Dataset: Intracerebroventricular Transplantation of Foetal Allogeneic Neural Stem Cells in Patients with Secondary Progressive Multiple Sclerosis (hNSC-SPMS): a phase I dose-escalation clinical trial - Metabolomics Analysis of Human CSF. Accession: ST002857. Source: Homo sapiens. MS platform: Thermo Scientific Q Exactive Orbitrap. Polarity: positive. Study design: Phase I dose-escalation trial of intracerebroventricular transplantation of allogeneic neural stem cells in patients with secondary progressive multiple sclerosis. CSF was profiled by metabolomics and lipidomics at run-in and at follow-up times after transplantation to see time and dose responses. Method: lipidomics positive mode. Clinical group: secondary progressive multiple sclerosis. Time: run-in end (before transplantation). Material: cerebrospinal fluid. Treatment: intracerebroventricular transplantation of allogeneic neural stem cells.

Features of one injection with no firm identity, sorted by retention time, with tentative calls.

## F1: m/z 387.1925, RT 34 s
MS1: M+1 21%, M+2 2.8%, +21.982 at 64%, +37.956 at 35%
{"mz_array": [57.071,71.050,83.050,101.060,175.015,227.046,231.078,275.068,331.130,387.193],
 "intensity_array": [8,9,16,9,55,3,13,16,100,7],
 "ion": ["C4H9+","C4H7O+","C5H7O+","C5H9O2+","","","C12H11N2O3+","C13H11N2O5+","C17H19N2O5+","C21H27N2O5+ precursor"]}
Annotation: Tentative composition C21H27N2O5+. (p = 0.75)

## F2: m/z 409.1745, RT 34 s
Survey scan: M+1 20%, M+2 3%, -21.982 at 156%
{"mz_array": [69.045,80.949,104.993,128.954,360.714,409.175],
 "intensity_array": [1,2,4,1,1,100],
 "ion": ["C3H5N2+","","","","","C21H26N2NaO5+ precursor"]}
Annotation: Tentative composition C21H26N2NaO5+. This ion alone may not settle the call. (p = 0.74)

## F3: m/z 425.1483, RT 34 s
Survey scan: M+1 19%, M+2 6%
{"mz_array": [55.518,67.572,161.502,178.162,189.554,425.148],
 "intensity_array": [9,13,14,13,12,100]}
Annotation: Tentative composition C21H26KN2O5+. This ion alone may not settle the call.
